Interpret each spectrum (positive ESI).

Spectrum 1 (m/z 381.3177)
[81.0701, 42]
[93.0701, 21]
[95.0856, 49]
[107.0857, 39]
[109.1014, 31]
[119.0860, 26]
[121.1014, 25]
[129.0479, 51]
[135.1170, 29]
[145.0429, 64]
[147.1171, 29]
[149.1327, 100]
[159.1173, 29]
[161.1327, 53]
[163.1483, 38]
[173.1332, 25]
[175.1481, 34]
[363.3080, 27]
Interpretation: Precursor loses H2O to 363.3080. Tentative composition C27H41O+. Another ion of the same compound would help confirm this. Confidence 0.70. tR 5.1 min.

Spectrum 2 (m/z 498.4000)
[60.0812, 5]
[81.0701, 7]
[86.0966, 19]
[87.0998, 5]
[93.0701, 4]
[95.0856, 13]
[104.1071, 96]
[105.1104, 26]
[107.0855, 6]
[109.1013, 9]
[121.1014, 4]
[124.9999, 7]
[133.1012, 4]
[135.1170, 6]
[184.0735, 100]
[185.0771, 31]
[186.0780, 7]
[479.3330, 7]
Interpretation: By mass alone: 104.1071 C5H14NO+, 95.0856 C7H11+, 86.0966 C5H12N+. Often a marker: 104.1071 (choline); isomers are possible. tR 5.1 min.

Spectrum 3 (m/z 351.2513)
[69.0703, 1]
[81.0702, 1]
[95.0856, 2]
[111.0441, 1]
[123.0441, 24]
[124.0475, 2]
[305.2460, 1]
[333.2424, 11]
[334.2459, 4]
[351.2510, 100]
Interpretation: Precursor loses H2O to 333.2424. Tentative composition C21H35O4+. A better scan would help confirm this. Confidence 0.83. tR 5.2 min.

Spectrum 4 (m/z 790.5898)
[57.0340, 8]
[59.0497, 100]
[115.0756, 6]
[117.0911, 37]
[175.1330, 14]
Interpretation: [M+NH4]+ of C39H80O14, probably CC(O)COC(C)COC(C)COC(C)COC(C)COC(C)COC(C)COC(C)COC(C)COC(C)COC(C)COC(C)COC(C)CO. Confidence 0.77. tR 5.2 min.
Possible structures for C39H80O14 [M+NH4]+ (probability): CC(O)COC(C)COC(C)COC(C)COC(C)COC(C)COC(C)COC(C)COC(C)COC(C)COC(C)COC(C)COC(C)CO 77% | none of these 23%

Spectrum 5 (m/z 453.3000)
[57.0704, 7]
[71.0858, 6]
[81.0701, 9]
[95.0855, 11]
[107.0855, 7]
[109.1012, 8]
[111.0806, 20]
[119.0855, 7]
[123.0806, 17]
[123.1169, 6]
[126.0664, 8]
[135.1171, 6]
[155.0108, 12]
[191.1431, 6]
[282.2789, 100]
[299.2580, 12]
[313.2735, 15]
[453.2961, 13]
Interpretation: Ion formula C29H41O4+; adduct and structure open. tR 5.2 min.

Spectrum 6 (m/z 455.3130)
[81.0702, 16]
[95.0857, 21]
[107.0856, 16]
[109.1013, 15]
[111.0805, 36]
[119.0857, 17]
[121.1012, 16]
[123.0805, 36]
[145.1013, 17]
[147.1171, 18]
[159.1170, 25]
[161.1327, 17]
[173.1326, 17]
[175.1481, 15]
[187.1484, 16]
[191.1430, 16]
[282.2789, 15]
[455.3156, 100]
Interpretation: Tentative composition C29H43O4+. A better scan would help confirm this. Confidence 0.86. tR 5.2 min.

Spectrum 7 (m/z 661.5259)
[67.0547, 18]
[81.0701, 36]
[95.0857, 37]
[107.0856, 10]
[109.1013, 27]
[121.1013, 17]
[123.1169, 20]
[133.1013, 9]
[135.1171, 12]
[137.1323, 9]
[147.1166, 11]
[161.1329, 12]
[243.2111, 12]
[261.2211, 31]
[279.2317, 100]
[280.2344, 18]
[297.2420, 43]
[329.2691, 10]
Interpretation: Ranked ion formulas (unconfirmed): C37H73O9+ 0.57; C36H74N2O6P+ 0.12. If right, neutral C37H72O9, [M+H]+. Assuming C37H73O9+: fragments: 297.2420 C18H33O3+, 279.2317 C18H31O2+, 261.2211 C18H29O+, 109.1013 C8H13+, 95.0857 C7H11+, 81.0701 C6H9+. tR 5.2 min.

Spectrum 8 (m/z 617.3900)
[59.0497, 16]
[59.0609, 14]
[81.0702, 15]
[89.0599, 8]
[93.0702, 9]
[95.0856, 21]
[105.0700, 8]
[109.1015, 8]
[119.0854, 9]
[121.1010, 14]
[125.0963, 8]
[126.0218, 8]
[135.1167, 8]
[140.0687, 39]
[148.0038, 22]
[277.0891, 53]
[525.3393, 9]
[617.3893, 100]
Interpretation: Tentative composition C30H58NaO11+. Another ion of the same compound would help confirm this. Confidence 0.70. tR 5.2 min.

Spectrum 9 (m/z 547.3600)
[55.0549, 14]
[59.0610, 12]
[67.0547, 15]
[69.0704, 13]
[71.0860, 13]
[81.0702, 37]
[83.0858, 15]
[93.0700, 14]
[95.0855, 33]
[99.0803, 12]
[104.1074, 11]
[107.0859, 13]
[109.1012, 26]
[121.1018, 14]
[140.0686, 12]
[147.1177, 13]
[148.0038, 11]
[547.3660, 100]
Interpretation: By mass alone: 109.1012 C8H13+, 95.0855 C7H11+, 81.0702 C6H9+. Ranked ion formulas (unconfirmed): C27H51N2O9+ 0.12. tR 5.2 min.

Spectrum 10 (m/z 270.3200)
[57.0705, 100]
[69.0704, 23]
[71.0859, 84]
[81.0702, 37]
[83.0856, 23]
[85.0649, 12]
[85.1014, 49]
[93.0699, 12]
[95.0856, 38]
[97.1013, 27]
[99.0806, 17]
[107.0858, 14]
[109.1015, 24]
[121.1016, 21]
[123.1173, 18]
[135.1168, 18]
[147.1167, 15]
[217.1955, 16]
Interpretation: By mass alone: 69.0704 C5H9+, 57.0705 C4H9+. tR 5.2 min.

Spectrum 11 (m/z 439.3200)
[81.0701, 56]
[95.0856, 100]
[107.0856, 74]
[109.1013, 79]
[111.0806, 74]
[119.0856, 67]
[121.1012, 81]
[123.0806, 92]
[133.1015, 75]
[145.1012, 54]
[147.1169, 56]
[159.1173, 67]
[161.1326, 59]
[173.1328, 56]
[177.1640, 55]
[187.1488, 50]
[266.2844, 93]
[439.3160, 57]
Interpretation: By mass alone: 121.1012 C9H13+, 109.1013 C8H13+, 95.0856 C7H11+. Ranked ion formulas (unconfirmed): C24H43N2O5+ 0.25. tR 5.2 min.

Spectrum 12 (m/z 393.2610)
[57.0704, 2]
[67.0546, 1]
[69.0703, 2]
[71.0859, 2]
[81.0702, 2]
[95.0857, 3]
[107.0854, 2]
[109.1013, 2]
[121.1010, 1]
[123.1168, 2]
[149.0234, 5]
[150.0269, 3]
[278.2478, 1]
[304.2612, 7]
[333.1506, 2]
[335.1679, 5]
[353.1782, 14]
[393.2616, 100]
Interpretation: Ion formula C21H38NaO5+; adduct and structure open. Another ion of the same compound would help confirm this. tR 5.2 min.

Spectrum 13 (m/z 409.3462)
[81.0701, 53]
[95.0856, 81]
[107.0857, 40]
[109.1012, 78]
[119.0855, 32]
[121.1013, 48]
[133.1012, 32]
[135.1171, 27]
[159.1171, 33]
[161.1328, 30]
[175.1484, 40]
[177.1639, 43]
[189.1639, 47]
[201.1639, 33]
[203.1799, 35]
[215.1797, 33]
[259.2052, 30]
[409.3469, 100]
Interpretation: Ion formula C29H45O+; adduct and structure open. A better scan would help confirm this. Confidence 0.98. tR 5.2 min.

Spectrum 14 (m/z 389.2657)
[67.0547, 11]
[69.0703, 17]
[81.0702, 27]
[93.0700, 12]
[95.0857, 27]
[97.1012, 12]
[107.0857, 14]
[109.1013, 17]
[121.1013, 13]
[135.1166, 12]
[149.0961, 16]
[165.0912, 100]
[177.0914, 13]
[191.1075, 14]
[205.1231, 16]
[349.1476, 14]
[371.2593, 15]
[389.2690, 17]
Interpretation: Fragments: 165.0912 C10H13O2+, 95.0857 C7H11+, 81.0702 C6H9+, 69.0703 C5H9+. Ion C24H37O4+, likely [M+H]+ of C24H36O4; structure open. Confidence 0.81. tR 5.2 min.
Possible structures for C24H36O4 [M+H]+ (probability): CC(=CCCC(C)CCCC1(C)CCc2c(C)c(O)c(C)c(C)c2O1)C(=O)O (in silico) 12% | none of these 88%

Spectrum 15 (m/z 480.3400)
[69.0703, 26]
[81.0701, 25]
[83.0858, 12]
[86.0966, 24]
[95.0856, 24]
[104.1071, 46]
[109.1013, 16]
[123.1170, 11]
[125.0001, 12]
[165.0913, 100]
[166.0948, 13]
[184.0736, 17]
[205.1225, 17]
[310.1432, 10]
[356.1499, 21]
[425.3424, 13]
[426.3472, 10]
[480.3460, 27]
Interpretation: By mass alone: 104.1071 C5H14NO+, 81.0701 C6H9+, 69.0703 C5H9+. Often a marker: 104.1071 (choline); isomers are possible. tR 5.2 min.

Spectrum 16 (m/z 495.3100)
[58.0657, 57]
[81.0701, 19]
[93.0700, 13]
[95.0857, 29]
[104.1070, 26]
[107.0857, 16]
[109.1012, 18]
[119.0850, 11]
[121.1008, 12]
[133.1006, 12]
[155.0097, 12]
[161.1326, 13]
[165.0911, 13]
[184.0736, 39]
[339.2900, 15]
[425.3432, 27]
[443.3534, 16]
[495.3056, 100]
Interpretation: By mass alone: 104.1070 C5H14NO+, 95.0857 C7H11+, 58.0657 C3H8N+. Often a marker: 104.1070 (choline); isomers are possible. tR 5.2 min.

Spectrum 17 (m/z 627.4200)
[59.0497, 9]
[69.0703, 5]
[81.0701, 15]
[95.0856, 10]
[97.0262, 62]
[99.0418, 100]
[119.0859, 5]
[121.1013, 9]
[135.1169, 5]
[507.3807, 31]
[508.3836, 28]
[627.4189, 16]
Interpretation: Tentative composition C36H60NaO7+. Another ion of the same compound would help confirm this. Confidence 0.68. tR 5.3 min.

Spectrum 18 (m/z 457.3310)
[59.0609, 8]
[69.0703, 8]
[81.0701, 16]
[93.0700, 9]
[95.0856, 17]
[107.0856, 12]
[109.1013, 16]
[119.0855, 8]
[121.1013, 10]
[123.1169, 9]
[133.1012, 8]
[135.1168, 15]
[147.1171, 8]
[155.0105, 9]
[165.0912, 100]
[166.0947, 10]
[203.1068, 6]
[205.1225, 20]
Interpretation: [M+H]+ of C29H44O4; a weak lead is CC(=CCCC(C)=CCCC1(C)CCc2c(C)c(O)c(C)c(C)c2O1)CCC=C(CO)CO or something close to it. Confidence 0.50. tR 5.3 min.
Possible structures for C29H44O4 [M+H]+ (probability): CC(=CCCC(C)=CCCC1(C)CCc2c(C)c(O)c(C)c(C)c2O1)CCC=C(CO)CO 15% | CC(=CCCC1(C)CCc2c(C)c(O)c(C)c(C)c2O1)CCC=C(C)CCCC(C)C(=O)O (in silico) 5% | none of these 80%

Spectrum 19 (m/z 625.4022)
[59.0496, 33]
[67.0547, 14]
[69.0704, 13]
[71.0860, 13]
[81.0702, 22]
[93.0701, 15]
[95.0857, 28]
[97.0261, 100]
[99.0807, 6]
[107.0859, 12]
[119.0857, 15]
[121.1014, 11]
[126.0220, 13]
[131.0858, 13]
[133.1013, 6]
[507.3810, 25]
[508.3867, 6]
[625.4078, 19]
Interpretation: Fragment formulas: 119.0857 C9H11+, 97.0261 C3H6NaO2+, 95.0857 C7H11+, 93.0701 C7H9+, 81.0702 C6H9+, 59.0496 C3H7O+. Ion C36H58NaO7+, likely [M+Na]+ of C36H58O7; structure open. Confidence 0.76. tR 5.3 min.

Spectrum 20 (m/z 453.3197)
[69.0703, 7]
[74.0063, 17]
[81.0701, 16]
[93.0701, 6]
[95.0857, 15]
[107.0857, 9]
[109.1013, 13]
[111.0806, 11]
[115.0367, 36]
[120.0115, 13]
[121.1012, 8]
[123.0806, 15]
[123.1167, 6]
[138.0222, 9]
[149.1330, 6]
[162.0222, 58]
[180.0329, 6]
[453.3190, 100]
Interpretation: Ion C24H46NaO6+, likely [M+Na]+ of C24H46O6; structure open. A better scan would help confirm this. Confidence 0.84. tR 5.3 min.

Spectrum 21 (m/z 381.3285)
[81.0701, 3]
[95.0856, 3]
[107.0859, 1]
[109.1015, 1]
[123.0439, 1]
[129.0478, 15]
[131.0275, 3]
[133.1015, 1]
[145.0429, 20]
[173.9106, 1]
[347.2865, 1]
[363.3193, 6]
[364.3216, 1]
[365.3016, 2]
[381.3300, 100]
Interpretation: Precursor loses H2O to 363.3193. By mass alone: 109.1015 C8H13+, 95.0856 C7H11+, 81.0701 C6H9+. tR 5.3 min.

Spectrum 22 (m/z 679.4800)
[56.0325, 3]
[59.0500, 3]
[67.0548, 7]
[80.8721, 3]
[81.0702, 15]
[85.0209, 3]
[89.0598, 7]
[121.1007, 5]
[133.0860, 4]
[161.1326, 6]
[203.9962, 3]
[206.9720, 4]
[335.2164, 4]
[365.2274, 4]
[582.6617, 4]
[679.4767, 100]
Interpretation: By mass alone: 89.0598 C4H9O2+, 81.0702 C6H9+, 67.0548 C5H7+. Often a marker: 89.0598 (polyethylene glycol unit); isomers are possible. tR 5.3 min.

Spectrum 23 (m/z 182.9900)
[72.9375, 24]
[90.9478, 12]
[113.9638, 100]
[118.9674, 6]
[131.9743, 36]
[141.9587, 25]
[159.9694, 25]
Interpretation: Reads as inorganic or metal-containing ion. Confidence 0.80. tR 5.3 min.

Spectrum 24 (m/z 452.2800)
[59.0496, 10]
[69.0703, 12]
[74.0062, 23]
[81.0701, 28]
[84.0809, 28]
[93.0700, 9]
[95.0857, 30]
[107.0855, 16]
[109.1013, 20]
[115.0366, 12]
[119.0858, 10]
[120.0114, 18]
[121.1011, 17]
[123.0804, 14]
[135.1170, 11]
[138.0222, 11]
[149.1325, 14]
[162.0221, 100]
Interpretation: Tentative composition C25H42NO4S+. A better scan would help confirm this. Confidence 0.67. tR 5.3 min.
Possible structures for C25H41NO4S [M+H]+ (probability): CC(=O)NC(CS(=O)CC=C(C)CCC=C(C)CCC=C(C)CCC=C(C)C)C(=O)O 33% | none of these 67%

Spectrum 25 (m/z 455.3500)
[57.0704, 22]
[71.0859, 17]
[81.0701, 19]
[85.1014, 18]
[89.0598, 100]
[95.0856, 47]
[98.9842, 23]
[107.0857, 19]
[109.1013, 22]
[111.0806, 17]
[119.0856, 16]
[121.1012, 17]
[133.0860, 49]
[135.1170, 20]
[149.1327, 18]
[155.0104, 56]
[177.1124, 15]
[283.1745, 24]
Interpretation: By mass alone: 109.1013 C8H13+, 95.0856 C7H11+, 89.0598 C4H9O2+. Often a marker: 89.0598 (polyethylene glycol unit); isomers are possible. tR 5.3 min.

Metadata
Species: Mus musculus
MS platform: Q Exactive
Preparation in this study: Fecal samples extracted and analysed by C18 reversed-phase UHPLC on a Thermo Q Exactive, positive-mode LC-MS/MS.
Latitude and longitude as deposited: 42.06 N, 87.67 W
Material: feces
Medium: regular chow diet
Strain: C57BL/6N
Treatment: sleep disruption
Method: C18 RP UHPLC, Q Exactive, positive mode
Time: day 4 of sleep disruption
Project: ONR MouseStudy
MassIVE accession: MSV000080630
